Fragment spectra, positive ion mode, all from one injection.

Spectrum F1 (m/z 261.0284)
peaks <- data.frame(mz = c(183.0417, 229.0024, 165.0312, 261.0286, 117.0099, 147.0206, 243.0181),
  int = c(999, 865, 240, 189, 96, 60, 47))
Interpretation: Reads as metal adduct ion. tR 142 s.

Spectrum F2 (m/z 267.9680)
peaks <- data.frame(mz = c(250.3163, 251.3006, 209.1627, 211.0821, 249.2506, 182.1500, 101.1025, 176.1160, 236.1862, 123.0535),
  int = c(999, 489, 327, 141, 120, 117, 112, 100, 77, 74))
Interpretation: Reads as inorganic or metal-containing ion. This scan alone may not settle the call. tR 173 s.

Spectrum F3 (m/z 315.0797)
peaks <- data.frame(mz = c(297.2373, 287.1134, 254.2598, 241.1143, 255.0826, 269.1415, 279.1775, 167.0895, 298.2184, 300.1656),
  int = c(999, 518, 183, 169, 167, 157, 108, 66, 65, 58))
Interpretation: The ion is C10H16N2NaO8+. This ion alone may not settle the call. Some main peaks are unassigned, so the spectrum may be mixed. tR 136 s.

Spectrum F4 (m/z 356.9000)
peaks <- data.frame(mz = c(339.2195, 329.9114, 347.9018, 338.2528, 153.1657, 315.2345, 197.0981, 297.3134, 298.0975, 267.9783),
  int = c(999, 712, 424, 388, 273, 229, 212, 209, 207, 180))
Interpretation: Reads as inorganic or metal-containing ion. This scan alone may not settle the call. tR 186 s.

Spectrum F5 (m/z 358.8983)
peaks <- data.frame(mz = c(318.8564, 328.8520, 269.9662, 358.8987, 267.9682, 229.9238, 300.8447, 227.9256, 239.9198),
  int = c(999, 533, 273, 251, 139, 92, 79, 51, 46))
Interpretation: Reads as inorganic or metal-containing ion. tR 206 s.

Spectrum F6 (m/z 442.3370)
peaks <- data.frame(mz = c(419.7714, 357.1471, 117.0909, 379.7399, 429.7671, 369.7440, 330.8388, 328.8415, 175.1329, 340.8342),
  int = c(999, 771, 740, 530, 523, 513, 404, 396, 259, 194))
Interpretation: Best ion formula, uncertain: C21H48NO8+. Some main peaks are unassigned, so the spectrum may be mixed. tR 195 s.

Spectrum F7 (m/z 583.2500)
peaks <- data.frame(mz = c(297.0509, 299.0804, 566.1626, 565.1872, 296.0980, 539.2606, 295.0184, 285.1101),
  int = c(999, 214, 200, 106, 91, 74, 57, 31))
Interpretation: Best ion formula, uncertain: C30H40NaO10+. This scan alone may not settle the call. tR 145 s.
Peak assignments: m/z 539.2606 C29H40NaO8+

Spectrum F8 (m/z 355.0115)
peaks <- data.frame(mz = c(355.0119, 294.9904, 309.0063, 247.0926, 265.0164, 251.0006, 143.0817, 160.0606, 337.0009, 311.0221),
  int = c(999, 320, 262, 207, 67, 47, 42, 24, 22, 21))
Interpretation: Losses from the precursor: CH2O2 to 309.0063, C2H4O2 to 294.9904. Low-mass fragments fit 143.0817 C6H11N2O2+. No confident formula. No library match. tR 127 s.

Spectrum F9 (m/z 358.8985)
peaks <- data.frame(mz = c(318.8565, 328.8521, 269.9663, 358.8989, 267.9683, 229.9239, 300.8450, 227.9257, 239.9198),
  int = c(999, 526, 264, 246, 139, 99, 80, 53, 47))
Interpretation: Reads as inorganic or metal-containing ion. tR 180 s.

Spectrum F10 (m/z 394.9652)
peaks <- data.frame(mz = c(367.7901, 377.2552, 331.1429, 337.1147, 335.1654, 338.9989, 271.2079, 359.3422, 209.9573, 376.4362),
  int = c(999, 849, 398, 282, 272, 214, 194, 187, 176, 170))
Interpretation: Reads as inorganic or metal-containing ion. This scan alone may not settle the call. tR 191 s.

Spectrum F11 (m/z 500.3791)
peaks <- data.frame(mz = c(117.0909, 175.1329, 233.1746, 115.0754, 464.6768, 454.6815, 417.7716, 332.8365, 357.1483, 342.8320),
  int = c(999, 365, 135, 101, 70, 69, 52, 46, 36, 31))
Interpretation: [M+NH4]+ of C24H50O9, probably PPG (8), CC(O)COC(C)COC(C)COC(C)COC(C)COC(C)COC(C)COC(C)CO. Class: Organooxygen compounds. tR 203 s.
Peak assignments: m/z 115.0754 C6H11O2+ | m/z 117.0909 C6H13O2+ | m/z 175.1329 C9H19O3+ | m/z 233.1746 C12H25O4+
Chance of each structure for C24H50O9 [M+NH4]+: 0.74 PPG (8), CC(O)COC(C)COC(C)COC(C)COC(C)COC(C)COC(C)COC(C)CO | 0.05 OCCCOCCCOCCCOCCCOCCCOCCCOCCCOCCCO | 0.04 CC(O)COC(C)COC(C)COC(C)COCC(C)OCC(C)OCC(C)OCC(C)O | 0.17 something else

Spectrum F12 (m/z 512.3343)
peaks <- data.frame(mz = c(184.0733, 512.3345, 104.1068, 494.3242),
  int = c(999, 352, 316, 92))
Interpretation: A weak lead: LPC 16:0;O, C24H50NO8P, [M+H]+. tR 212 s.
Peak assignments: m/z 104.1068 C5H14NO+ | m/z 184.0733 C5H15NO4P+ | m/z 494.3242 C24H49NO7P+ | m/z 512.3345 C24H51NO8P+ precursor

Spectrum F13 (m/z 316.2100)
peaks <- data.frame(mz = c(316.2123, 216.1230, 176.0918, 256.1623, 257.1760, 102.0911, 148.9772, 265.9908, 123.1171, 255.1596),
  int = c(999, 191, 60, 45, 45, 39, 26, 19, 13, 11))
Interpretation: C16H30NO5+; most likely C16H29NO5 as [M+H]+. No structure assigned. tR 187 s.
Peak assignments: m/z 102.0911 C5H12NO+ | m/z 123.1171 C9H15+ | m/z 176.0918 C7H14NO4+ | m/z 216.1230 C10H18NO4+ | m/z 255.1596 C14H23O4+ | m/z 316.2123 C16H30NO5+ precursor
Chance of each structure for C16H29NO5 [M+H]+: 0.37 COC(=O)CCC(=O)OCCN1C(C)(C)CC(O)CC1(C)C | 0.17 C=C(CC(=O)OC)OOCCN1C(C)(C)CC(O)CC1(C)C | 0.46 something else

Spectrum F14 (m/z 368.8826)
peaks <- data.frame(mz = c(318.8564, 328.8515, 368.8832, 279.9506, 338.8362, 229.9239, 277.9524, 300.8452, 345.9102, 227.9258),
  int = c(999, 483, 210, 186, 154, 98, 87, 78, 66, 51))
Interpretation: Reads as inorganic or metal-containing ion. tR 191 s.

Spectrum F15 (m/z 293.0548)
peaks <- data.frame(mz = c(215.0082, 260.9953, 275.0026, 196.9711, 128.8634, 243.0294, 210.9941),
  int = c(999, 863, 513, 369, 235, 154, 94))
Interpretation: Reads as inorganic or metal-containing ion. This scan alone may not settle the call. tR 157 s.

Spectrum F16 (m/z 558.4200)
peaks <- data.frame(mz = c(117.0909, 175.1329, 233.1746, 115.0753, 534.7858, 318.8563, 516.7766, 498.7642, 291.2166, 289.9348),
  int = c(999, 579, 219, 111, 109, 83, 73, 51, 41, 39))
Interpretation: Tentatively PPG (9), CC(O)COC(C)COC(C)COC(C)COC(C)COC(C)COC(C)COC(C)COC(C)CO (C27H56O10, [M+NH4]+). tR 215 s.
Peak assignments: m/z 115.0753 C6H11O2+ | m/z 117.0909 C6H13O2+ | m/z 175.1329 C9H19O3+ | m/z 233.1746 C12H25O4+ | m/z 291.2166 C15H31O5+
Chance of each structure for C27H56O10 [M+NH4]+: 0.57 PPG (9), CC(O)COC(C)COC(C)COC(C)COC(C)COC(C)COC(C)COC(C)COC(C)CO | 0.43 something else

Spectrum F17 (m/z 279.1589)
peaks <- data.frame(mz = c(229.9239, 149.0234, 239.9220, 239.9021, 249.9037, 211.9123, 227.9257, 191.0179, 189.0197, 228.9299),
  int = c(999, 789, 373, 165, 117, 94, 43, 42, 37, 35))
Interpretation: Best ion formula, uncertain: C16H23O4+. Some main peaks are unassigned, so the spectrum may be mixed. tR 231 s.

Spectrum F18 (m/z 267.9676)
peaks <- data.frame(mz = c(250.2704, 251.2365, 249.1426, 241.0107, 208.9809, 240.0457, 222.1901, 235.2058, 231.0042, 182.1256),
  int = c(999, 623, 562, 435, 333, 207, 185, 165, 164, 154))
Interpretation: Reads as inorganic or metal-containing ion. This scan alone may not settle the call. tR 199 s.

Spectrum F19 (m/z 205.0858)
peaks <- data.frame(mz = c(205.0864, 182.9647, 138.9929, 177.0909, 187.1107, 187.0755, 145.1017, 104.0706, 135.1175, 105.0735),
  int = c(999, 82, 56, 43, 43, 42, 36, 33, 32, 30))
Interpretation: Best ion formula, uncertain: C12H13O3+. This scan alone may not settle the call. tR 227 s.

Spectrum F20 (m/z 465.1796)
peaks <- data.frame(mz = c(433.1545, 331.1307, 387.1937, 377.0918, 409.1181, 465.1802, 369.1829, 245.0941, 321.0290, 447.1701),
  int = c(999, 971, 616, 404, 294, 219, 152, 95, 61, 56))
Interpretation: Losses from the precursor: CH4O to 433.1545, C4H8 to 409.1181. Formula candidates: C20H35O8P2+, score 0.57. Top candidate: [M+H]+ of C20H34O8P2. If C20H35O8P2+: fragment formulas: 447.1701 C20H33O7P2+, 433.1545 C19H31O7P2+, 409.1181 C16H27O8P2+, 377.0918 C15H23O7P2+, 369.1829 C19H30O5P+, 321.0290 C11H15O7P2+, 245.0941 C11H18O4P+. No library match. tR 235 s.

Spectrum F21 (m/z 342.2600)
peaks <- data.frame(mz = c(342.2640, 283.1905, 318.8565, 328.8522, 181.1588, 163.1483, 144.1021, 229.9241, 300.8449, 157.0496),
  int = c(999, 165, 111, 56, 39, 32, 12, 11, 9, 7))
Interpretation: No confident formula. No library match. tR 223 s.

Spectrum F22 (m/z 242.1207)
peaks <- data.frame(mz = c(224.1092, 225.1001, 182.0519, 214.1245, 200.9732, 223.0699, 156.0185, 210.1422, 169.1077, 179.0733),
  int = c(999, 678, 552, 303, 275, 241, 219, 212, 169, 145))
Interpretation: Best ion formula, uncertain: C12H20NO2S+. Some main peaks are unassigned, so the spectrum may be mixed. tR 214 s.

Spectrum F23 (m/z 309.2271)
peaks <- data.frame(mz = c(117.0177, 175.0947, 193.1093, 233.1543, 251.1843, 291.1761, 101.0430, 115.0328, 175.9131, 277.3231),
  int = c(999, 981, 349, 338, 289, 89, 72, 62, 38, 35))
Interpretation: Best ion formula, uncertain: C15H33O6+. This scan alone may not settle the call. Some main peaks are unassigned, so the spectrum may be mixed. tR 176 s.

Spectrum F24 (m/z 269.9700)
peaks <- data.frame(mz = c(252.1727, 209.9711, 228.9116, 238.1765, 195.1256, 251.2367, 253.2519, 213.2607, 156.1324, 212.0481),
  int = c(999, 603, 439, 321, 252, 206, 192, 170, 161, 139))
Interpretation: Reads as inorganic or metal-containing ion. This scan alone may not settle the call. tR 209 s.

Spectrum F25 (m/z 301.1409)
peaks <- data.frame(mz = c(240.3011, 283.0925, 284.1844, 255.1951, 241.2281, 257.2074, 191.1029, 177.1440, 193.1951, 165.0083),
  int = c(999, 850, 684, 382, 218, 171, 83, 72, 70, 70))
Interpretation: Best ion formula, uncertain: C16H22NaO4+. This scan alone may not settle the call. Some main peaks are unassigned, so the spectrum may be mixed. tR 169 s.

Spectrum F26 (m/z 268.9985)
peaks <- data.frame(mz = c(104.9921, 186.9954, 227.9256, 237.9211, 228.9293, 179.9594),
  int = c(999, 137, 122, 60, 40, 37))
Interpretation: Likely salt cluster ion: C6H9O6Na4+. tR 168 s.

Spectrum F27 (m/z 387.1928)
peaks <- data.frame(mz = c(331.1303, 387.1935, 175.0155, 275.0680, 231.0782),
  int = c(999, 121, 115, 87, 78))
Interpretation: Losses from the precursor: C4H8 to 331.1303. Formula candidates: C19H32O6P+, score 0.35. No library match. tR 244 s.

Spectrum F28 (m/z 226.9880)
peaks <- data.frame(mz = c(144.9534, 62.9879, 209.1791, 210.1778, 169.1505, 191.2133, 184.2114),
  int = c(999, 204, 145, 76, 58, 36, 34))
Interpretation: Likely salt cluster ion: C4H7O5Na4+. This scan alone may not settle the call. tR 162 s.

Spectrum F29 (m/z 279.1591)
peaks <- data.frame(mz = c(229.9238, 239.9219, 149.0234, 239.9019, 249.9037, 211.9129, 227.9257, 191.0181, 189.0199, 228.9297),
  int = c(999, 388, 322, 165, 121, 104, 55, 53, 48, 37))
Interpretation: Best ion formula, uncertain: C16H23O4+. Some main peaks are unassigned, so the spectrum may be mixed. tR 172 s.

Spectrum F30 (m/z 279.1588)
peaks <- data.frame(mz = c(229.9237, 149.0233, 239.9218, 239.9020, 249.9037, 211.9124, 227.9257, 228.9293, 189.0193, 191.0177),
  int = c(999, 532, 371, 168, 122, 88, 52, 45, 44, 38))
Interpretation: Best ion formula, uncertain: C16H23O4+. Some main peaks are unassigned, so the spectrum may be mixed. tR 202 s.

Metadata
Organism or sample type: Homo sapiens
Acquired on: LTQ Velos ETD
Preparation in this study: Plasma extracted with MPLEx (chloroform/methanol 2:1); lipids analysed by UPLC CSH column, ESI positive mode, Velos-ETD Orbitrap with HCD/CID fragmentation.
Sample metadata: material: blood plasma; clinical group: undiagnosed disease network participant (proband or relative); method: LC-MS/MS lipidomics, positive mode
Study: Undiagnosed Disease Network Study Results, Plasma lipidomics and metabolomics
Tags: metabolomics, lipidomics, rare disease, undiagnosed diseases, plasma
